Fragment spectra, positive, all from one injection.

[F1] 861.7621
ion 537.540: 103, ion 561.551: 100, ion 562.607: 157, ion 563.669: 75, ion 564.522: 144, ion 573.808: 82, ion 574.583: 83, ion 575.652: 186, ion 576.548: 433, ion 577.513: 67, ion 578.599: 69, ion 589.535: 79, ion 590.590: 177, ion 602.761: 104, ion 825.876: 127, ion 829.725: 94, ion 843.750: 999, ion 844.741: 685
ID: Ion formula probably C53H101N2O6+. Another ion of the same compound would help confirm this. Confidence 0.70. RT = 27.4 min.
Peak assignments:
537.540 C39H69+
577.513 C32H69N2O6+
843.750 C53H99N2O5+ loss of H2O

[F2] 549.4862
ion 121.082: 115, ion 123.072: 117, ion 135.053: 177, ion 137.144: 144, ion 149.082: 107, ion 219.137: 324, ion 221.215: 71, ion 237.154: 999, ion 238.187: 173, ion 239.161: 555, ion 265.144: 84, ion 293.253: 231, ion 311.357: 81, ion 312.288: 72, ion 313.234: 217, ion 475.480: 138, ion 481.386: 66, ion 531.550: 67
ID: Ion formula C35H65O4+; adduct and structure open. A better scan would help confirm this. RT = 27.4 min

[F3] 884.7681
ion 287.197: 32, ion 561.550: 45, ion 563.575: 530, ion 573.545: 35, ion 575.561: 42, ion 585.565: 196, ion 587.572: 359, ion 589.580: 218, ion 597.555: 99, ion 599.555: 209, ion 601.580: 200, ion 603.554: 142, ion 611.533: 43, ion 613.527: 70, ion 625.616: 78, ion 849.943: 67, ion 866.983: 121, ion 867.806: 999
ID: Ion formula C56H102NO6+; adduct and structure open. RT = 27.4 min

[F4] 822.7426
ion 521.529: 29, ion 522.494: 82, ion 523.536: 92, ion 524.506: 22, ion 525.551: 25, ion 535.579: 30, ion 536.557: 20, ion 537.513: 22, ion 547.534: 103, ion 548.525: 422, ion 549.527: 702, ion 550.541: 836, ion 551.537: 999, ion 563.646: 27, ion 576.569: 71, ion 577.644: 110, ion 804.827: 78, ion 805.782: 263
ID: Ion formula probably C51H98NO6+. What was isolated is the M+2 isotope of that ion. RT = 27.5 min

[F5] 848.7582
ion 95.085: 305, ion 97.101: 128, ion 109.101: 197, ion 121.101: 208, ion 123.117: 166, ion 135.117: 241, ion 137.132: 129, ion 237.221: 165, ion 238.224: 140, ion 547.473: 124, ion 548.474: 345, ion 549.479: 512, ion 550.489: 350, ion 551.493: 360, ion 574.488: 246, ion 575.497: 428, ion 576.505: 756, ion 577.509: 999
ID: Ion formula probably C53H100NO6+. What was isolated is the M+2 isotope of that ion. RT = 27.5 min

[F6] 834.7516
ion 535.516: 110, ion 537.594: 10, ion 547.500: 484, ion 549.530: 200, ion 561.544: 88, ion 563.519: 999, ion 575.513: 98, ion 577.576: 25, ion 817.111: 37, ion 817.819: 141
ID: Ion formula probably C52H100NO6+. RT = 27.5 min

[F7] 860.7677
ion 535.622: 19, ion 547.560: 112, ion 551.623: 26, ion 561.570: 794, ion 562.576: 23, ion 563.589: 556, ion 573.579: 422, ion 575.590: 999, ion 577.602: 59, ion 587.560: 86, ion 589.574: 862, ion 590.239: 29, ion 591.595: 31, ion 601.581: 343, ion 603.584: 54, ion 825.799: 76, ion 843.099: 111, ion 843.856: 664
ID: Ion formula C54H102NO6+; adduct and structure open. A better scan would help confirm this. RT = 27.6 min

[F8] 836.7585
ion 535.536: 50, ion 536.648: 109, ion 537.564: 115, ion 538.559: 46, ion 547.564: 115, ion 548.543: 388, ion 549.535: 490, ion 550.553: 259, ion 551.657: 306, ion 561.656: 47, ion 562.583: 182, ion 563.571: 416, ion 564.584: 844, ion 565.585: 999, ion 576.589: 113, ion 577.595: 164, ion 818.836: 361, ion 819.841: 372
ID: Ion formula probably C52H100NO6+. What was isolated is the M+2 isotope of that ion. RT = 27.6 min

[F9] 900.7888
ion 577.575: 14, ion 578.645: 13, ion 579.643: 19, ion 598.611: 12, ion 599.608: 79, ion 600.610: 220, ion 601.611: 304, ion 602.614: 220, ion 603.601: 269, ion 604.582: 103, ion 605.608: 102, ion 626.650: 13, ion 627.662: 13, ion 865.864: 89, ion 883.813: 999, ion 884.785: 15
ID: Ion formula probably C57H104NO6+. What was isolated is the M+2 isotope of that ion. RT = 27.7 min

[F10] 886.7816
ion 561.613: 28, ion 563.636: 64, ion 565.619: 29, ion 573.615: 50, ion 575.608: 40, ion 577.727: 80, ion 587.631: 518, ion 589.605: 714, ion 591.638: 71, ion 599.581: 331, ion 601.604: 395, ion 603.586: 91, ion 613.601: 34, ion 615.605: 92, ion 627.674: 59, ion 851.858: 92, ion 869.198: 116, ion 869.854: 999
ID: Ion formula probably C56H104NO6+. A better scan would help confirm this. RT = 27.7 min

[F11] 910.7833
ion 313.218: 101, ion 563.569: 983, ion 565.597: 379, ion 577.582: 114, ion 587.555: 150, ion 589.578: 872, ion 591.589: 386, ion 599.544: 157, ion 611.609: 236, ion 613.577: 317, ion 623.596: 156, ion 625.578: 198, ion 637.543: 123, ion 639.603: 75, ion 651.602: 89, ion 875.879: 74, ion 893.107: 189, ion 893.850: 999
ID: Ion formula probably C58H104NO6+. RT = 27.7 min

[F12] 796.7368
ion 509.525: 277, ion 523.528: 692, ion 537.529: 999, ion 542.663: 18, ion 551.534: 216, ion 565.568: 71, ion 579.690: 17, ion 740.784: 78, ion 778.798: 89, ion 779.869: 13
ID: Ion formula C49H98NO6+; adduct and structure open. A better scan would help confirm this. RT = 27.7 min

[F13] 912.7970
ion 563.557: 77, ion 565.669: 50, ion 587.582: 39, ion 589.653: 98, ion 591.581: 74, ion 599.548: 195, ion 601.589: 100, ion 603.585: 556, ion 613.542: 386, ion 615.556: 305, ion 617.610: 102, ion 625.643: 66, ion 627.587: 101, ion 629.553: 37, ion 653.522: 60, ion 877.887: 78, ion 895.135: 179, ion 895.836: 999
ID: Ion formula probably C58H106NO6+. Confidence 0.77. RT = 27.8 min.
Peak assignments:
601.589 C41H77O2+
603.585 C44H75+
613.542 C40H71NO3+•
615.556 C37H75O6+

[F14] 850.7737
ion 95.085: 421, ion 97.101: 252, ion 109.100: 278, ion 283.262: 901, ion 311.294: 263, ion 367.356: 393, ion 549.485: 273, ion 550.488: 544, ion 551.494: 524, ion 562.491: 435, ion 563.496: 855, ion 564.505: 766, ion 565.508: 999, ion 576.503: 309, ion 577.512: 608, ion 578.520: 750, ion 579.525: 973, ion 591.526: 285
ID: Ion formula C53H102NO6+; adduct and structure open. What was isolated is the M+2 isotope of that ion. RT = 27.8 min

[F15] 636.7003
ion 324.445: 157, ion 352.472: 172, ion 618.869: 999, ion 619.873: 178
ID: Reads as inorganic or metal-containing ion. A better scan would help confirm this. Confidence 0.78. RT = 27.9 min

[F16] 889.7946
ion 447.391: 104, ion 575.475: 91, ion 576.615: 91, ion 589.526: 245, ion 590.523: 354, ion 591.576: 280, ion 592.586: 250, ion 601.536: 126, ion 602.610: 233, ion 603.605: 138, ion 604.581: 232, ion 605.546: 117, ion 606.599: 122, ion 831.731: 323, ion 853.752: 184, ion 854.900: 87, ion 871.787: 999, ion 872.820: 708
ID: Ion formula probably C55H105N2O6+. Another ion of the same compound would help confirm this. Confidence 0.70. RT = 27.9 min.
Peak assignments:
575.475 C35H63N2O4+
603.605 C41H79O2+
605.546 C34H73N2O6+
831.731 C52H97NO6+•
853.752 C55H99NO5+•
871.787 C55H103N2O5+ loss of H2O

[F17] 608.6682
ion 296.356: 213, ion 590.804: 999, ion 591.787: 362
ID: Reads as inorganic or metal-containing ion. A better scan would help confirm this. Confidence 0.78. RT = 28.0 min

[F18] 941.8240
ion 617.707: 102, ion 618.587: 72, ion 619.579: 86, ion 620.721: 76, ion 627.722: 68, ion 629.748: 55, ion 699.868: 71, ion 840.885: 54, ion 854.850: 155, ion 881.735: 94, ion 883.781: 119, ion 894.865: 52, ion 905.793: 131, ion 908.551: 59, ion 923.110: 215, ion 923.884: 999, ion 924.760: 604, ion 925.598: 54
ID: Ion formula probably C59H109N2O6+. Another ion of the same compound would help confirm this. RT = 28.0 min

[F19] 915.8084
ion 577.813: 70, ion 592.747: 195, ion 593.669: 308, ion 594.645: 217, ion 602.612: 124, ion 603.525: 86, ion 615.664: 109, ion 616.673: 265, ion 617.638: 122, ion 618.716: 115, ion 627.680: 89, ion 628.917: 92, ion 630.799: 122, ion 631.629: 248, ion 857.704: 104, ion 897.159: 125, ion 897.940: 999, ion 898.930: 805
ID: Ion formula probably C57H107N2O6+. Another ion of the same compound would help confirm this. RT = 28.0 min

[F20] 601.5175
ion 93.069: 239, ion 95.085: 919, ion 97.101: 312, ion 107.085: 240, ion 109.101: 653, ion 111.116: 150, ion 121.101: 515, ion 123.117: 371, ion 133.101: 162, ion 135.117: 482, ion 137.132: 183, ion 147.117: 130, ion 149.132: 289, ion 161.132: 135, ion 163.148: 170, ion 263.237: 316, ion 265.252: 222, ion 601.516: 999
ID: Ion formula probably C39H69O4+. Confidence 0.85. RT = 28.0 min.
Peak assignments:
93.069 C7H9+
95.085 C7H11+
97.101 C7H13+
107.085 C8H11+
109.101 C8H13+
111.116 C8H15+
121.101 C9H13+
123.117 C9H15+
133.101 C10H13+
135.117 C10H15+
137.132 C10H17+
147.117 C11H15+
149.132 C11H17+
161.132 C12H17+
163.148 C12H19+
263.237 C18H31O+
265.252 C18H33O+
601.516 C39H69O4+ (precursor)

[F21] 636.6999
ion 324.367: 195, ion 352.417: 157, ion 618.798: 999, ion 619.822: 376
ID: Reads as inorganic or metal-containing ion. A better scan would help confirm this. Confidence 0.78. RT = 28.1 min

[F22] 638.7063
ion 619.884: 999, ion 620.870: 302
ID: Reads as inorganic or metal-containing ion. A better scan would help confirm this. Confidence 0.78. RT = 28.1 min

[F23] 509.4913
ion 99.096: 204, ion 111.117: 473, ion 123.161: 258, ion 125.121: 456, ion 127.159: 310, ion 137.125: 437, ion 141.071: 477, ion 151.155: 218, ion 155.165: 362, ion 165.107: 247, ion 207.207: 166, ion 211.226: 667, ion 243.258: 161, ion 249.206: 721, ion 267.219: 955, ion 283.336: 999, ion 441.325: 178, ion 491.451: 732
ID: Ion formula probably C33H65O3+. Some main peaks are unassigned, so the spectrum may be mixed. RT = 28.2 min

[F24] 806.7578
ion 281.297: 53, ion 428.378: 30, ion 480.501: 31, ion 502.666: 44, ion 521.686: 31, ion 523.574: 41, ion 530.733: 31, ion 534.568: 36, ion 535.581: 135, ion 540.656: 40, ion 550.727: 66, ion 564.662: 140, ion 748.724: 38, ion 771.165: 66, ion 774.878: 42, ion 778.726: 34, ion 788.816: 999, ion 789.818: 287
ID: Ion formula probably C51H100NO5+. RT = 28.2 min

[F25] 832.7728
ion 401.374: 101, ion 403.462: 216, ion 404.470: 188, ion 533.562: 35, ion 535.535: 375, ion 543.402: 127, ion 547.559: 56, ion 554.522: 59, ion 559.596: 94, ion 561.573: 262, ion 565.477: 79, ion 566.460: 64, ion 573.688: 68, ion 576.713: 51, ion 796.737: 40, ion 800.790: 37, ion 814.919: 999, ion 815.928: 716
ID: Ion formula probably C53H102NO5+. A better scan would help confirm this. RT = 28.3 min

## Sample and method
Source given for the study: soil microbial community
Instrument: LTQ Orbitrap Velos Pro
Sample: method: LC-MS/MS positive mode, reversed-phase lipidomics; treatment: rewetting with water to 19% gravimetric water; time: 10 min after wet-up; material: arid grassland soil
Dataset: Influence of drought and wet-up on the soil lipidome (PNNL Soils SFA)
